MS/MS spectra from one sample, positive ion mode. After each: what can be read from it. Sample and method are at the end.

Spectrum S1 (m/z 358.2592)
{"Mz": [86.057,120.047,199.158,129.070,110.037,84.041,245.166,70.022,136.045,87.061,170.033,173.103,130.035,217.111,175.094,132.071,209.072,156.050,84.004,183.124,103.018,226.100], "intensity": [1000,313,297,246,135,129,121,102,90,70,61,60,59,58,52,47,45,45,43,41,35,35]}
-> Small ions: 129.070 C10H9+. No confident formula. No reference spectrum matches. It comes off at 178 s.

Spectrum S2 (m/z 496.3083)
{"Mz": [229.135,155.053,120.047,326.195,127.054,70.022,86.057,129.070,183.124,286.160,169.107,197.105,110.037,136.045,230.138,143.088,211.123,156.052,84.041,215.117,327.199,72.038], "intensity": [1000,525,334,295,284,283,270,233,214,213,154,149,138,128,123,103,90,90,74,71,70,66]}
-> Small ions: 129.070 C10H9+, 127.054 C10H7+. No confident formula. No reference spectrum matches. It comes off at 178 s.

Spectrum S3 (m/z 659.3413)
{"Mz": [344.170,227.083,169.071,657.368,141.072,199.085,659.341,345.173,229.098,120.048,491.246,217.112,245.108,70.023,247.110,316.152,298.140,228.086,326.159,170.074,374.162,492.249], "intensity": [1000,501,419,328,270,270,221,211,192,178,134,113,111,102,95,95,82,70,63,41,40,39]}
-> Tentative composition C32H47N6O9+. This spectrum alone may not be enough to confirm it. Estimated probability 0.70. It comes off at 179 s.
Assigned peaks: 169.071 C5H13O6+; 199.085 C10H9N5+•; 227.083 C13H11N2O2+; 229.098 C13H13N2O2+; 298.140 C13H20N3O5+; 326.159 C16H24NO6+; 491.246 C19H35N6O9+; 659.341 precursor
Possible structures for C32H46N6O9 [M+H]+ (probability): CC(N)C(=O)N1CCCC1C(=O)NC(Cc1ccccc1)C(=O)N1CCCC1C(=O)NC(CCC(=O)O)C(=O)NC(C(=O)O)C(C)C (in silico) (15%); something else (85%)

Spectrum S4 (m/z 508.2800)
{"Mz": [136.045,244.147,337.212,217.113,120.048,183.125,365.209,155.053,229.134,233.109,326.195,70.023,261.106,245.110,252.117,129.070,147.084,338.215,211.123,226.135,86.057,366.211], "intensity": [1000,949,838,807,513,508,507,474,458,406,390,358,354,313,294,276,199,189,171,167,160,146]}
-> Small ions: 129.070 C10H9+. No confident formula. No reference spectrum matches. It comes off at 179 s.

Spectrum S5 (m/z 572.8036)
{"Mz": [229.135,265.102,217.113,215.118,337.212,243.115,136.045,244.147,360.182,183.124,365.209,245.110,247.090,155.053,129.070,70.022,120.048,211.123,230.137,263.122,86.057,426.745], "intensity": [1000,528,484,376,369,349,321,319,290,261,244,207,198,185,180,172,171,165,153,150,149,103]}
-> Neutral losses: C6H10O4 to 426.745. Small ions: 129.070 C10H9+. No confident formula. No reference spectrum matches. It comes off at 180 s.

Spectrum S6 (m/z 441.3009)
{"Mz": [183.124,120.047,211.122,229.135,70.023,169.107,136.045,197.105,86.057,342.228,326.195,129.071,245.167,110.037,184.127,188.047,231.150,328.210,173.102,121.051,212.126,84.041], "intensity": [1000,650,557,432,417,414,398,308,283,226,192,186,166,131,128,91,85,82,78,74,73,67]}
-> Small ions: 129.071 C10H9+. No confident formula. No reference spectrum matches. It comes off at 181 s.

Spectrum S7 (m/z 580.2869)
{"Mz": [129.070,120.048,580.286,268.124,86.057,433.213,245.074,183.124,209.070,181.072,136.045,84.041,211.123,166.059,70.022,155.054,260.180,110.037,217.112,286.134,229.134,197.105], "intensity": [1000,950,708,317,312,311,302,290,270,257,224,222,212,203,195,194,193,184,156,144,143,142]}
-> Small ions: 129.070 C10H9+. No confident formula. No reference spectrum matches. It comes off at 181 s.

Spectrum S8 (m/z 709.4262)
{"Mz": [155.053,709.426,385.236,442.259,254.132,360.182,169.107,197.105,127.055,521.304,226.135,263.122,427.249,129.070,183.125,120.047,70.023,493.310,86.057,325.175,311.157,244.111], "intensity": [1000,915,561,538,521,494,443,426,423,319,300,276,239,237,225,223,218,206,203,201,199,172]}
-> Small ions: 129.070 C10H9+, 127.055 C10H7+. No confident formula. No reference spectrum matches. It comes off at 184 s.

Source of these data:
Organism: Paenibacillus
MS platform: impact HD
Time: 96 h
Medium: Nutrient Broth
Material: bacterial culture extract
Treatment: no additive
Data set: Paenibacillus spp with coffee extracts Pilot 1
